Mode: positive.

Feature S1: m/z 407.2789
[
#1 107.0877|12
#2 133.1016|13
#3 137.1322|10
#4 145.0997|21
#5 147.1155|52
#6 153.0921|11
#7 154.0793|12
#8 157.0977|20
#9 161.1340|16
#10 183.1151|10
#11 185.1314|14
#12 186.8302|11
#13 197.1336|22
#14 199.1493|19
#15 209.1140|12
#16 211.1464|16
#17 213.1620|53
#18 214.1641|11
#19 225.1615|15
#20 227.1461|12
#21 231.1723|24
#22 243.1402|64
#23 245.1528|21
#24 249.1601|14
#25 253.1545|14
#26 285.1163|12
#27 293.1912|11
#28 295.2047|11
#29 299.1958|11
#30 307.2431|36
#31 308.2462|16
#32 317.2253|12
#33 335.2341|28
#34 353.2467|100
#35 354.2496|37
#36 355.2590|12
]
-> The ion is C24H39O5+. A better scan would help confirm this. Observed at 4.4 min.

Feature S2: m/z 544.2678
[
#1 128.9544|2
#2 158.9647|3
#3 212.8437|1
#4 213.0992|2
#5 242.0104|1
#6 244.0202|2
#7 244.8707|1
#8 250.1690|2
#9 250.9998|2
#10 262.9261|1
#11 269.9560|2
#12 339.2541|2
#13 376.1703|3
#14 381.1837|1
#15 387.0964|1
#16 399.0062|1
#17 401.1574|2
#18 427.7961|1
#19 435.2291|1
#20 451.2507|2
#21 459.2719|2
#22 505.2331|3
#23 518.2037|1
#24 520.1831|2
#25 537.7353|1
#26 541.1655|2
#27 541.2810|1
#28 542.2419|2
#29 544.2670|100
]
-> Tentative composition C31H39NNaO6+. A better scan would help confirm this. Observed at 4.8 min.

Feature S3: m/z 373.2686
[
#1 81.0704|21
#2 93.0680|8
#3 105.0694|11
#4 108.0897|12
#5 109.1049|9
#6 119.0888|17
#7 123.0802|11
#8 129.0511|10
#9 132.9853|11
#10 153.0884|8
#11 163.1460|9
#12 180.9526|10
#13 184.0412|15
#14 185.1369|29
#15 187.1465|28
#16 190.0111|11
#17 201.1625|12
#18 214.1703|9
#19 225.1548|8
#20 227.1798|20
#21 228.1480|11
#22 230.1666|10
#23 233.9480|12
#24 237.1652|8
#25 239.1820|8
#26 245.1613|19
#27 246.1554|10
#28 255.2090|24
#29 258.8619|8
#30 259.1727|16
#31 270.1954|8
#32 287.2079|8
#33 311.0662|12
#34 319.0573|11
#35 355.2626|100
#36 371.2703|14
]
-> Small ions: 123.0802 C8H11O+, 105.0694 C8H9+. Observed at 4.8 min.

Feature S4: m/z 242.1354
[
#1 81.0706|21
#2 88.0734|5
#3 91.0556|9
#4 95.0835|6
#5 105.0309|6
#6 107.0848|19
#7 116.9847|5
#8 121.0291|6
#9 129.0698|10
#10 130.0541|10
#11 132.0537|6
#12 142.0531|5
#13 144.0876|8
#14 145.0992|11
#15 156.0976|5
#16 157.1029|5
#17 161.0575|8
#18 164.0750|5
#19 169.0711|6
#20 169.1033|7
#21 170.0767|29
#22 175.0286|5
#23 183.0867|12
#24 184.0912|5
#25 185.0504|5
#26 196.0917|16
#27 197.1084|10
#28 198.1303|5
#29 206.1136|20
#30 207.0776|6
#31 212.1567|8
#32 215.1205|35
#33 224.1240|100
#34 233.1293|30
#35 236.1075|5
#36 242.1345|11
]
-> Losses from the precursor: H2O to 224.1240, 2 H2O to 206.1136. Observed at 4.9 min.

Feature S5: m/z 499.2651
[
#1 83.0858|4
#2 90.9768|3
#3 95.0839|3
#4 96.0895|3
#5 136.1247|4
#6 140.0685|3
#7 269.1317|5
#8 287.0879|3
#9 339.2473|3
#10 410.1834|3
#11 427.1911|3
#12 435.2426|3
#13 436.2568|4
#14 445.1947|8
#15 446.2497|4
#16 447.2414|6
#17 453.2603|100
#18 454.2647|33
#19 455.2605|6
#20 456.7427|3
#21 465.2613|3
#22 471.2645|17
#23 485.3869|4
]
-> Tentative composition C27H40NaO7+. A better scan would help confirm this. Observed at 4.9 min.
Peaks:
  m/z 453.2603 C26H38NaO5+ (CH2O2 lost)
  m/z 269.1317 C21H17+

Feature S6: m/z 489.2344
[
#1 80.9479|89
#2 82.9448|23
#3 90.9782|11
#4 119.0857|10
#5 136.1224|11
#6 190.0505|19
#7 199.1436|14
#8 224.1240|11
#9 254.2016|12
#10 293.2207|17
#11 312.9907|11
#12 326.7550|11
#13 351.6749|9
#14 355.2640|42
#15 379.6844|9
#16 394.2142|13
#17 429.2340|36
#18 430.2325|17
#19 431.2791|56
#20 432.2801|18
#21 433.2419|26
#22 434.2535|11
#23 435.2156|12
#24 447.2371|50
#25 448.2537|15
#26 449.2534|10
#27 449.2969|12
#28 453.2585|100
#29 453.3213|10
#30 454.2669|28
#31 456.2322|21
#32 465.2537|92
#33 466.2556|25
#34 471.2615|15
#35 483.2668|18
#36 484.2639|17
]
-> Losses from the precursor: HCl to 453.2585. Small ions: 119.0857 C9H11+. Observed at 4.9 min.

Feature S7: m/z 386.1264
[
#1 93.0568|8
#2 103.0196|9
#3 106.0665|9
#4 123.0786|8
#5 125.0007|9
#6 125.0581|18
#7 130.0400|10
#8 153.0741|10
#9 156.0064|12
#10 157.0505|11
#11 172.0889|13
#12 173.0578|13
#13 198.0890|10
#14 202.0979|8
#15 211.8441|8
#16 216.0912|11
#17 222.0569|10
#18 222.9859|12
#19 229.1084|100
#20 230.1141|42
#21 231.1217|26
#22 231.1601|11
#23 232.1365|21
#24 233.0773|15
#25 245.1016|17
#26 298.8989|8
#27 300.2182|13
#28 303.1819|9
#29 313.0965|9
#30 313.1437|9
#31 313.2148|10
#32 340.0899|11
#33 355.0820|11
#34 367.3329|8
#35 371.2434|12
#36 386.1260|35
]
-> The ion is C18H20N5O3S+. A better scan would help confirm this. Observed at 5.0 min.

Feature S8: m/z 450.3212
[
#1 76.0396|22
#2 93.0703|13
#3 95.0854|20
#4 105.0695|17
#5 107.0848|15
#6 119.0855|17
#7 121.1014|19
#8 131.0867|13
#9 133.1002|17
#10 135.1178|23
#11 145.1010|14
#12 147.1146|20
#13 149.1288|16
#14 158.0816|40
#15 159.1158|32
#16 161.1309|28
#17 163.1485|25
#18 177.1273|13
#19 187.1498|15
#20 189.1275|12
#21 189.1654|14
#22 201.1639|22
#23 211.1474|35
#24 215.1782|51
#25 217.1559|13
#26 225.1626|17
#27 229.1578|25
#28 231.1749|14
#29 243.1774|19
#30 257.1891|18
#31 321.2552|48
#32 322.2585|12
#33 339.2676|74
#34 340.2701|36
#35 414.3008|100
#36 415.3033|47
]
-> [M+H]+ of C26H43NO5, probably Glycoursodeoxycholic acid, CC(CCC(=O)NCC(=O)O)C1CCC2C3C(O)CC4CC(O)CCC4(C)C3CCC12C. Likely class: Steroids and steroid derivatives. Observed at 5.1 min.
Peaks:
  m/z 414.3008 C26H40NO3+ (2 H2O lost)
  m/z 339.2676 C24H35O+ (C2H9NO4 lost)
  m/z 257.1891 C18H25O+ (C8H19NO4 lost)
  m/z 231.1749 C16H23O+
  m/z 229.1578 C16H21O+
  m/z 225.1626 C17H21+
  m/z 211.1474 C16H19+
  m/z 201.1639 C15H21+
  m/z 189.1275 C13H17O+
  m/z 177.1273 C12H17O+
  m/z 163.1485 C12H19+
  m/z 159.1158 C12H15+
  m/z 158.0816 C7H12NO3+
  m/z 145.1010 C11H13+
  m/z 133.1002 C10H13+
  m/z 121.1014 C9H13+
  m/z 119.0855 C9H11+
  m/z 107.0848 C8H11+
  m/z 105.0695 C8H9+
  m/z 95.0854 C7H11+
  m/z 93.0703 C7H9+
  m/z 76.0396 C2H6NO2+
Structure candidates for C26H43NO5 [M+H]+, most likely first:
  Glycoursodeoxycholic acid, CC(CCC(=O)NCC(=O)O)C1CCC2C3C(O)CC4CC(O)CCC4(C)C3CCC12C (0.80)
  glycodeoxycholic acid, CC(CCC(=O)NCC(=O)O)C1CCC2C3CCC4CC(O)CCC4(C)C3CC(O)C12C (0.03)
  not listed (0.17)

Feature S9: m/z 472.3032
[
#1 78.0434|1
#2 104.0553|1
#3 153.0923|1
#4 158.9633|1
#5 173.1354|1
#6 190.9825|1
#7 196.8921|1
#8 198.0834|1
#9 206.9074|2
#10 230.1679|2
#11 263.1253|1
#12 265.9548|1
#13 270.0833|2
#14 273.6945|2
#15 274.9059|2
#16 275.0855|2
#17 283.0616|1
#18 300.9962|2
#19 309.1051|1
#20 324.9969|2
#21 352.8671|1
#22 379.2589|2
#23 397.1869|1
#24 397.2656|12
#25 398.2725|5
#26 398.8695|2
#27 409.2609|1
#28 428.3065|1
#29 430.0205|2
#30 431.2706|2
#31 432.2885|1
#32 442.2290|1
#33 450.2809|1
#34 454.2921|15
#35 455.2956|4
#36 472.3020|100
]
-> [M+Na]+ of C26H43NO5; probably glycodeoxycholic acid, CC(CCC(=O)NCC(=O)O)C1CCC2C3CCC4CC(O)CCC4(C)C3CC(O)C12C or a near isomer. Observed at 5.1 min.

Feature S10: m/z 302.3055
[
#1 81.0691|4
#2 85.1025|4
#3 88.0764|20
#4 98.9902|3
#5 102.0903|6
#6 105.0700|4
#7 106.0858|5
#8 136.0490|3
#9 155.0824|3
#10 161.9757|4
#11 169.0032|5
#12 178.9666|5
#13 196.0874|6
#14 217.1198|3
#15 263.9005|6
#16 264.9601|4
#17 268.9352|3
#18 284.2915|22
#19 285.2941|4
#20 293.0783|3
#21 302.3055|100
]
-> The ion is C18H40NO2+. Observed at 5.1 min.

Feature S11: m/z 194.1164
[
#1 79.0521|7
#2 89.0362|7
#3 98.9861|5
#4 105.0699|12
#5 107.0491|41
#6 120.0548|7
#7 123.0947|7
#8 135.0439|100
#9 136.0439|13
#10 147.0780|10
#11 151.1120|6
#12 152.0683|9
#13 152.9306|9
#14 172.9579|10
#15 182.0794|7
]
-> Losses from the precursor: C3H9N to 135.0439. Small ions: 151.1120 C10H15O+, 107.0491 C7H7O+, 105.0699 C8H9+. Observed at 5.1 min.

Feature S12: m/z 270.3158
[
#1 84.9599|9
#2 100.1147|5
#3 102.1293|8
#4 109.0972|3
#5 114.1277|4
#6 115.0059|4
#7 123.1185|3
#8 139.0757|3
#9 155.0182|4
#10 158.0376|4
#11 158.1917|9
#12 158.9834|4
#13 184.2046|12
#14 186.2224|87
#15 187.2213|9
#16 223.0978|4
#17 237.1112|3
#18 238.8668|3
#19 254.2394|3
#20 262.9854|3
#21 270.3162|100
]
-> The ion is C18H40N+. Likely class: Organonitrogen compounds. A better scan would help confirm this. Observed at 5.2 min.
Peaks:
  m/z 270.3162 C18H40N+ precursor
  m/z 186.2224 C12H28N+ (C6H12 lost)
  m/z 114.1277 C7H16N+ (C11H24 lost)

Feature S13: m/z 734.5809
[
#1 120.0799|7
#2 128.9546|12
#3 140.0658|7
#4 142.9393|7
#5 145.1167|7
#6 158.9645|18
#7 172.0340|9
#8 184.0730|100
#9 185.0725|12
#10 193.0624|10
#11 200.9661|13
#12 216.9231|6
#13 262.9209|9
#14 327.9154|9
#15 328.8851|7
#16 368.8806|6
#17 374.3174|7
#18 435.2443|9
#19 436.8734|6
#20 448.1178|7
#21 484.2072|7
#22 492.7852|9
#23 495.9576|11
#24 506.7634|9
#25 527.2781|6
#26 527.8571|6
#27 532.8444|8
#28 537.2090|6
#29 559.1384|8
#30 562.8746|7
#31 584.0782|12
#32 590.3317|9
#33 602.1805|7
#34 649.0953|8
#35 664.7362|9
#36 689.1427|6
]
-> Tentatively the lipid SM 34:2;O3 (C39H77N2O7P, [M+NH4]+). Observed at 5.5 min.
Peaks:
  m/z 193.0624 C7H14O4P+
  m/z 184.0730 C5H15NO4P+
  m/z 120.0799 C8H10N+

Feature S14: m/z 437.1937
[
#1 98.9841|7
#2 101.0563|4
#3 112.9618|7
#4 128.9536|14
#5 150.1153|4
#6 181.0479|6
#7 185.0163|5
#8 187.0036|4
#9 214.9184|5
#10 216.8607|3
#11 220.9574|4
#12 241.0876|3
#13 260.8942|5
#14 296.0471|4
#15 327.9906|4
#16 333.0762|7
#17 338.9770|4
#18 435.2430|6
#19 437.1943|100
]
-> Tentative composition C24H30NaO6+. A better scan would help confirm this. Observed at 5.5 min.

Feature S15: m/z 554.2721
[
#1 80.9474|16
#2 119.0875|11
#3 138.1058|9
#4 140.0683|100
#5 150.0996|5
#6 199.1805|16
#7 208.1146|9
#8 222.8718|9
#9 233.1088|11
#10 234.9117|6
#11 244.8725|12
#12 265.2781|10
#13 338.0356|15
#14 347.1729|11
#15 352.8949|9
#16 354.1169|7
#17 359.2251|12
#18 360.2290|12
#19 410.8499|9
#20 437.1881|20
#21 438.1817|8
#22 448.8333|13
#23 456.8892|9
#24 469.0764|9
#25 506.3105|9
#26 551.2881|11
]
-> Tentative composition C29H41NNaO8+. Observed at 5.5 min.

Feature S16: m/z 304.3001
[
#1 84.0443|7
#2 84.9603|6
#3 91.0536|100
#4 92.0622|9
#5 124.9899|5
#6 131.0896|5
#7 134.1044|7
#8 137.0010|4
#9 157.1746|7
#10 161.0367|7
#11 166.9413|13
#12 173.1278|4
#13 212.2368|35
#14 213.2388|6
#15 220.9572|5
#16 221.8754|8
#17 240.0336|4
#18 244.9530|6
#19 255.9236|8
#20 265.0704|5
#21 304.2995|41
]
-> The ion is C21H38N+. Likely class: Benzene and substituted derivatives. A better scan would help confirm this. Observed at 5.6 min.
Peaks:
  m/z 304.2995 C21H38N+ precursor
  m/z 212.2368 C14H30N+ (C7H8 lost)
  m/z 91.0536 C7H7+

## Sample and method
Organism or sample type: Cutibacterium acnes
Instrument: maXis
Sample metadata: method: polar C18 reverse phase, positive ESI, maXis Q-ToF; medium: fecal culture medium with bile salts; time: 72 h anaerobic incubation; strain: Propionibacterium acnes HL050PA2; material: bacterial culture; extract: methanol
Study: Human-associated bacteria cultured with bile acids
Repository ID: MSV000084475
